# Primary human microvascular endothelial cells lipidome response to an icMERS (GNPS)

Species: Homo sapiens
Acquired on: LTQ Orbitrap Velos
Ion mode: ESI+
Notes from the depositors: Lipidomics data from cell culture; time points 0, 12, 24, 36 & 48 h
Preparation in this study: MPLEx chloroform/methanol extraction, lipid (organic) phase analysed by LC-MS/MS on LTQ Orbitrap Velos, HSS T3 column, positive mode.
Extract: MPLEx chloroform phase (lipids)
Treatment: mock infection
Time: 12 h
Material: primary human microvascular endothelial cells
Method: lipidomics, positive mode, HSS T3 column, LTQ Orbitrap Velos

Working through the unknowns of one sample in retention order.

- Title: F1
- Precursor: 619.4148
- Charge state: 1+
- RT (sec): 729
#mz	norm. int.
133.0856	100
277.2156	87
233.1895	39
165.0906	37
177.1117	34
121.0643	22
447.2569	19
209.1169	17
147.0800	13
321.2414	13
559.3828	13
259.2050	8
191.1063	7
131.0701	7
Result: By mass alone: 133.0856 C6H13O3+, 131.0701 C6H11O3+, 121.0643 C8H9O+. Often a marker: 133.0856 (polyethylene glycol unit); isomers are possible. Tentative formulas, best first: C31H59N2O10+ (score 0.17, explains 100%).

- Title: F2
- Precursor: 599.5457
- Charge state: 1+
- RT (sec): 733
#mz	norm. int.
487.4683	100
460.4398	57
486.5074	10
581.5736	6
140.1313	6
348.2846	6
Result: Ion formula C35H67N8+; adduct and structure open. A better scan would help confirm this.

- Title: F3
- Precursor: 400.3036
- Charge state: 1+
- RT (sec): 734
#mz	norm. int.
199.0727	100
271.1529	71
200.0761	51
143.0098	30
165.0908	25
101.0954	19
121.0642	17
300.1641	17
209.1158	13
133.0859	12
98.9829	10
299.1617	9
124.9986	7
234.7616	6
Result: Ion formula C22H42NO5+; adduct and structure open. Much of the strong signal is not assigned to this ion.

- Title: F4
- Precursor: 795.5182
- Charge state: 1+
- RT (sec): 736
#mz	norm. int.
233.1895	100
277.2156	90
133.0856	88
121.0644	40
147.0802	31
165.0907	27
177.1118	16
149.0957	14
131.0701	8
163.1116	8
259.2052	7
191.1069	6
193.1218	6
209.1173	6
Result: By mass alone: 163.1116 C11H15O+, 149.0957 C10H13O+, 133.0856 C6H13O3+, 131.0701 C6H11O3+, 121.0644 C8H9O+. Often a marker: 133.0856 (polyethylene glycol unit); isomers are possible.

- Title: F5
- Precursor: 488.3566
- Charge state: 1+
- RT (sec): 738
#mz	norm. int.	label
133.0856	100
359.2054	85	C18H31O7+ from *c1ccc(OCCOCCOCCOCCOCCOCCO)cc1
277.2156	84
165.0907	74	C10H13O2+
121.0644	44	C8H9O+
233.1894	38	C16H25O+ from *CCOc1ccc(C(C)(C)CC(C)(C)C)cc1
209.1167	33	C12H17O3+
177.1117	31
471.3303	21	C26H47O7+ (loss of NH3)
147.0801	14	C10H11O+
315.1791	12	C16H27O6+
271.1534	11	C14H23O5+
321.2421	9
191.1058	4	C12H15O2+
Result: [M+NH4]+ of C26H46O7, probably CC(C)(C)CC(C)(C)c1ccc(OCCOCCOCCOCCOCCOCCO)cc1. Likely class: Benzene and substituted derivatives. Estimated probability 0.73.
Possible structures for C26H46O7 [M+NH4]+ (probability): CC(C)(C)CC(C)(C)c1ccc(OCCOCCOCCOCCOCCOCCO)cc1 0.73; not listed 0.27

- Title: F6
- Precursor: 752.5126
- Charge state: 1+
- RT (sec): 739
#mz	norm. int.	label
133.0856	100	C6H13O3+
277.2155	90	C18H29O2+
233.1894	62	C16H25O+
177.1117	25	C8H17O4+
165.0907	23	C10H13O2+
147.0802	20	C10H11O+
121.0644	19	C8H9O+
131.0700	11	C6H11O3+
259.2050	9	C18H27O+
209.1166	8	C12H17O3+
149.0957	8	C10H13O+
191.1063	7	C12H15O2+
175.0960	7	C8H15O4+
321.2419	7	C20H33O3+
Result: [M+NH4]+ of C38H70O13; a weak lead is CC(C)(C)CC(C)(C)c1ccc(OCCOCCOCCOCCOCCOCCOCCOCCOCCOCCOCCOCCO)cc1 or something close to it. Estimated probability 0.51.
Possible structures for C38H70O13 [M+NH4]+ (probability): CC(C)(C)CC(C)(C)c1ccc(OCCOCCOCCOCCOCCOCCOCCOCCOCCOCCOCCOCCO)cc1 0.25; CCCCCCCCc1ccc(OCCOCCOCCOCCOCCOCCOCCOCCOCCOCCOCCOCCO)cc1 0.17; not listed 0.58

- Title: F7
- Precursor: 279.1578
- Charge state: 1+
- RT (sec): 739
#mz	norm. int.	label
149.0230	100	C8H5O3+
261.2205	14
149.0596	11	C9H9O2+
109.1007	9	C8H13+
95.0850	8	C7H11+
137.0956	7	C9H13O+
121.1009	7	C9H13+
221.1893	6
261.1852	5
151.1112	5	C10H15O+
123.1163	5	C9H15+
135.1166	4	C10H15+
243.2099	4
163.1479	4
Result: C16H23O4+; most likely C16H22O4 as [M+H]+. No structure assigned. Likely class: Benzene and substituted derivatives. Estimated probability 1.00.
Possible structures for C16H22O4 [M+H]+ (probability): MEHP, CCCCC(CC)COC(=O)c1ccccc1C(=O)O 0.17; Dibutyl phthalate, CCCCOC(=O)c1ccccc1C(=O)OCCCC 0.11; Octyl hydrogen phthalate, CCCCCCCCOC(=O)c1ccccc1C(=O)O 0.10; Diisobutyl phthalate, CC(C)COC(=O)c1ccccc1C(=O)OCC(C)C 0.07; 2-octan-2-yloxycarbonylbenzoic acid, CCCCCCC(C)OC(=O)c1ccccc1C(=O)O 0.03; not listed 0.52

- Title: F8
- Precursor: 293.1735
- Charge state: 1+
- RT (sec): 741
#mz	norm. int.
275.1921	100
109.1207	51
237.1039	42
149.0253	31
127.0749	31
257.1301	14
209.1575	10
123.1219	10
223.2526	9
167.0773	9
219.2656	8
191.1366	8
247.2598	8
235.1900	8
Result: Best ion formula, uncertain: C17H25O4+. Much of the strong signal is not assigned to this ion.

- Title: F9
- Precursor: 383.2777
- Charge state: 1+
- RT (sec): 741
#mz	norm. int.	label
121.0644	100	C8H9O+
165.0906	94	C10H13O2+
271.1531	83	C14H23O5+ from *c1ccc(OCCOCCOCCOCCO)cc1
133.0856	52
209.1164	25	C12H17O3+
149.0594	22	C9H9O2+
277.2155	19	C18H29O2+ from *CCOCCOc1ccc(C(C)(C)CC(C)(C)C)cc1
233.1893	18	C16H25O+ from *CCOc1ccc(C(C)(C)CC(C)(C)C)cc1
147.0802	13	C10H11O+
261.1481	10
183.1006	9	C10H15O3+
177.1117	9
227.1274	7	C12H19O4+
163.1113	7	C11H15O+
Result: [M+H]+ of C22H38O5, probably Triton X-45(n=4), CC(C)(C)CC(C)(C)c1ccc(OCCOCCOCCOCCO)cc1. Likely class: Benzene and substituted derivatives. Estimated probability 0.75.
Possible structures for C22H38O5 [M+H]+ (probability): Triton X-45(n=4), CC(C)(C)CC(C)(C)c1ccc(OCCOCCOCCOCCO)cc1 0.75; not listed 0.25

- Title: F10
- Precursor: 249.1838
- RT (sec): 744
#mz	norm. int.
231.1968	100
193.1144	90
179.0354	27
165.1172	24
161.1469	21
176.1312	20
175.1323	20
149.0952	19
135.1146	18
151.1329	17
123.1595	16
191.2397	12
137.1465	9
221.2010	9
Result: Best ion formula, uncertain: C16H25O2+. A better scan would help confirm this. Much of the strong signal is not assigned to this ion.

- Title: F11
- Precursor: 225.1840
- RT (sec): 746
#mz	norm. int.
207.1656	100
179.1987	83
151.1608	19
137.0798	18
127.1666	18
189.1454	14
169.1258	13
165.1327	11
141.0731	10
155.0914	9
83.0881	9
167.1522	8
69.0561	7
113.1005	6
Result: Best ion formula, uncertain: C14H25O2+. Much of the strong signal is not assigned to this ion.

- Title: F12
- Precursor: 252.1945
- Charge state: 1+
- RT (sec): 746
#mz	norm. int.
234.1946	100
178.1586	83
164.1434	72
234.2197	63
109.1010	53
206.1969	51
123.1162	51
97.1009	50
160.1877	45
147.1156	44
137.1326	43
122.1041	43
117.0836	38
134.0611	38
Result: Best ion formula, uncertain: C15H26NO2+.

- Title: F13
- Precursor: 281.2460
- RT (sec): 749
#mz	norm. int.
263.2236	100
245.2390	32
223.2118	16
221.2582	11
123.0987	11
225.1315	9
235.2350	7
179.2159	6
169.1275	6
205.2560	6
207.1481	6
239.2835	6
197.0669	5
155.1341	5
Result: Ion formula C18H33O2+; adduct and structure open. A better scan would help confirm this. Much of the strong signal is not assigned to this ion.

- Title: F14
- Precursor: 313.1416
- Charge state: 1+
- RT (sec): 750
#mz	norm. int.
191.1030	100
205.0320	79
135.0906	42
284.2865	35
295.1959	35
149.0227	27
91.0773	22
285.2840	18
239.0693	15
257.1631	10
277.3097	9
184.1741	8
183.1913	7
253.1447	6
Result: Ion formula C19H21O4+; adduct and structure open. A better scan would help confirm this. Much of the strong signal is not assigned to this ion.

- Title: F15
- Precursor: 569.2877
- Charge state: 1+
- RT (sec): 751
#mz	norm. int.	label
135.0800	100	C9H11O+
325.1788	24	C21H25O3+
285.1476	24	C18H21O3+
173.0956	12	C12H13O+
133.0645	9	C9H9O+
107.0487	7	C7H7O+
191.1062	3
569.2900	2	precursor
Result: [M+H]+ of C36H40O6; a weak lead is CC(C)(c1ccc(O)cc1)c1ccc(OCC(O)COc2ccc(C(C)(C)c3ccc(OCC4CO4)cc3)cc2)cc1 or something close to it. Likely class: Benzene and substituted derivatives. Estimated probability 0.51.
Possible structures for C36H40O6 [M+H]+ (probability): CC1(C)c2ccc(cc2)OCC(O)COc2ccc(cc2)C(C)(C)c2ccc(cc2)OCC(O)COc2ccc1cc2 0.30; CC(C)(c1ccc(O)cc1)c1ccc(OCC(O)COc2ccc(C(C)(C)c3ccc(OCC4CO4)cc3)cc2)cc1 0.25; not listed 0.45

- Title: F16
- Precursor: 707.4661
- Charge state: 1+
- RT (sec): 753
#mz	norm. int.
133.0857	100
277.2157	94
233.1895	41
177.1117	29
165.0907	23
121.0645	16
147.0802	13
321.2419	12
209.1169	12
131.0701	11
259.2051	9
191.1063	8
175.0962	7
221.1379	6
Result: By mass alone: 133.0857 C6H13O3+, 131.0701 C6H11O3+, 121.0645 C8H9O+. Often a marker: 133.0857 (polyethylene glycol unit); isomers are possible. Tentative formulas, best first: C35H67N2O12+ (score 0.13, explains 100%); C47H63O5+ (score 0.11, explains 94%).

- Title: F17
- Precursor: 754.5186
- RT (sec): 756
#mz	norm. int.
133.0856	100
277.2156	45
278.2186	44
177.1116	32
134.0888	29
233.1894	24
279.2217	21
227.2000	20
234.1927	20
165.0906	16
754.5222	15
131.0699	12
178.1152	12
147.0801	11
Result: By mass alone: 133.0856 C6H13O3+, 131.0699 C6H11O3+. Often a marker: 133.0856 (polyethylene glycol unit); isomers are possible.

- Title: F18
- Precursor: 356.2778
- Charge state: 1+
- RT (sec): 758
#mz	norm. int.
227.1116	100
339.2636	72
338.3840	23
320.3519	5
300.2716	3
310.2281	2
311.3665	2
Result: Best ion formula, uncertain: C20H38NO4+. A better scan would help confirm this. Much of the strong signal is not assigned to this ion.

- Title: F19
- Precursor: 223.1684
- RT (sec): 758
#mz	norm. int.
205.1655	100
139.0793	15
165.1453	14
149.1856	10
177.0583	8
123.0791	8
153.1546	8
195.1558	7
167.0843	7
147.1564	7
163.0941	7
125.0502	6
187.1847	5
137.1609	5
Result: Best ion formula, uncertain: C14H23O2+. A better scan would help confirm this. Much of the strong signal is not assigned to this ion.

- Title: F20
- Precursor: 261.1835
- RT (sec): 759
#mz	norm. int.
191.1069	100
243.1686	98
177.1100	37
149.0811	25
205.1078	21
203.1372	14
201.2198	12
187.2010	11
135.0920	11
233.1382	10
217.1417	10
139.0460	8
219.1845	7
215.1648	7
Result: Best ion formula, uncertain: C17H25O2+. Much of the strong signal is not assigned to this ion.

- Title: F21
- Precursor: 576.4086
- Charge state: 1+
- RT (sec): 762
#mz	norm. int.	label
133.0856	100	C6H13O3+
277.2156	89	C18H29O2+
233.1895	43	C16H25O+
165.0907	38	C10H13O2+
177.1117	27	C8H17O4+
121.0644	25	C8H9O+
209.1167	16	C12H17O3+
447.2578	14	C22H39O9+
147.0802	13	C10H11O+
321.2418	11
559.3837	9	C30H55O9+ (loss of NH3)
191.1064	7	C12H15O2+
259.2050	6	C18H27O+
221.1379	6	C10H21O5+
Result: Tentatively Anapoe-X-114, CC(C)(C)CC(C)(C)c1ccc(OCCOCCOCCOCCOCCOCCOCCOCCO)cc1 (C30H54O9, [M+NH4]+). Likely class: Benzene and substituted derivatives. Estimated probability 0.61.
Possible structures for C30H54O9 [M+NH4]+ (probability): Anapoe-X-114, CC(C)(C)CC(C)(C)c1ccc(OCCOCCOCCOCCOCCOCCOCCOCCO)cc1 0.61; not listed 0.39

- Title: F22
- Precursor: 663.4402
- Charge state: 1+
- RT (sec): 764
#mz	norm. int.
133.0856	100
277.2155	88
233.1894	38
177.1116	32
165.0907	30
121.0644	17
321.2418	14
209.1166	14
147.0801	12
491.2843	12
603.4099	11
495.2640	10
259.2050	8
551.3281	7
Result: By mass alone: 133.0856 C6H13O3+, 121.0644 C8H9O+. Often a marker: 133.0856 (polyethylene glycol unit); isomers are possible. Tentative formulas, best first: C33H63N2O11+ (score 0.14, explains 100%).

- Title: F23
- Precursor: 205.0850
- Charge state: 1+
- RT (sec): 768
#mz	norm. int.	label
177.1269	100
135.0801	63	C9H11O+ (loss of C3H2O2)
177.0905	57	C11H13O2+ (loss of CO)
205.0867	34	precursor
149.1319	29
135.1165	26
149.0591	21	C9H9O2+ (loss of C3H4O)
149.0956	20	C10H13O+ (loss of C2O2)
121.1008	17	C9H13+ (loss of C3O3)
163.1113	17
107.0486	12	C7H7O+ (loss of C5H6O2)
109.1009	10
163.1482	9
159.0801	8	C11H11O+ (loss of CH2O2)
Result: Best ion formula, uncertain: C12H13O3+. Estimated probability 0.71.

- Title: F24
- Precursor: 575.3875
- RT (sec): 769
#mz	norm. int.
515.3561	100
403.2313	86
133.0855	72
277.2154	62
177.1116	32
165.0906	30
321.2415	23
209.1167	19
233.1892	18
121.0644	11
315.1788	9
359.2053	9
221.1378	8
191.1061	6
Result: By mass alone: 133.0855 C6H13O3+, 121.0644 C8H9O+. Often a marker: 133.0855 (polyethylene glycol unit); isomers are possible.

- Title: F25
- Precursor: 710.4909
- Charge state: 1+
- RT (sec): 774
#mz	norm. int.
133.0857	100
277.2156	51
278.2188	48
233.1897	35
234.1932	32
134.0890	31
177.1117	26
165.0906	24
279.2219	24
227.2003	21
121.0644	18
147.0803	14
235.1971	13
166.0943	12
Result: By mass alone: 133.0857 C6H13O3+, 121.0644 C8H9O+. Often a marker: 133.0857 (polyethylene glycol unit); isomers are possible.

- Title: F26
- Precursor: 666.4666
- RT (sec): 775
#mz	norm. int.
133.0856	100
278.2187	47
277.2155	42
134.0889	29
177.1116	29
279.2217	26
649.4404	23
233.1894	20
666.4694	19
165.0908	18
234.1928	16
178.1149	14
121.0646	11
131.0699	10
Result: Losses from the precursor: NH3 to 649.4404. By mass alone: 133.0856 C6H13O3+, 131.0699 C6H11O3+, 121.0646 C8H9O+. Often a marker: 133.0856 (polyethylene glycol unit); isomers are possible.

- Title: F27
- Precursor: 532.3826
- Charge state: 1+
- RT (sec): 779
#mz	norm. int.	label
133.0857	100
277.2157	89	C18H29O2+ from *CCOCCOc1ccc(C(C)(C)CC(C)(C)C)cc1
165.0908	50	C10H13O2+
233.1896	45	C16H25O+ from *CCOc1ccc(C(C)(C)CC(C)(C)C)cc1
121.0645	34	C8H9O+
403.2319	32	C20H35O8+ from *c1ccc(OCCOCCOCCOCCOCCOCCOCCO)cc1
177.1118	30
209.1168	26	C12H17O3+
515.3564	14	C28H51O8+ (loss of NH3)
147.0802	13	C10H11O+
321.2421	12
359.2054	6	C18H31O7+
315.1795	6	C16H27O6+
259.2052	6	C18H27O+
Result: [M+NH4]+ of C28H50O8, probably CC(C)(C)CC(C)(C)c1ccc(OCCOCCOCCOCCOCCOCCOCCO)cc1. Likely class: Benzene and substituted derivatives. Estimated probability 0.74.
Possible structures for C28H50O8 [M+NH4]+ (probability): CC(C)(C)CC(C)(C)c1ccc(OCCOCCOCCOCCOCCOCCOCCO)cc1 0.74; not listed 0.26

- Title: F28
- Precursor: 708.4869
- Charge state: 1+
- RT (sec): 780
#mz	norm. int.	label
133.0856	100	C6H13O3+
277.2155	60	C18H29O2+
278.2187	46
233.1893	38	C16H25O+
177.1117	26	C8H17O4+
234.1927	26
165.0904	23	C10H13O2+
134.0888	19
147.0802	16	C10H11O+
121.0645	16	C8H9O+
131.0700	10	C6H11O3+
178.1154	8
191.1068	7	C12H15O2+
122.0676	6
Result: [M+NH4]+ of C36H66O12; a weak lead is CCCCCCCCc1ccc(OCCOCCOCCOCCOCCOCCOCCOCCOCCOCCOCCO)cc1 or something close to it. Estimated probability 0.51.
Possible structures for C36H66O12 [M+NH4]+ (probability): CCCCCCCCc1ccc(OCCOCCOCCOCCOCCOCCOCCOCCOCCOCCOCCO)cc1 0.21; Octoxynol-11, CC(C)(C)CC(C)(C)c1ccc(OCCOCCOCCOCCOCCOCCOCCOCCOCCOCCOCCO)cc1 0.19; not listed 0.60

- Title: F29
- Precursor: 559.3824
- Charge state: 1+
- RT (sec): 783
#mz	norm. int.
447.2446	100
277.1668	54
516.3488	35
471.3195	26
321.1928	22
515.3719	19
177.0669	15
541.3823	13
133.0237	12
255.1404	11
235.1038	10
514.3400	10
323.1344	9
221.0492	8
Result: Ion formula C30H55O9+; adduct and structure open. A better scan would help confirm this. Much of the strong signal is not assigned to this ion.
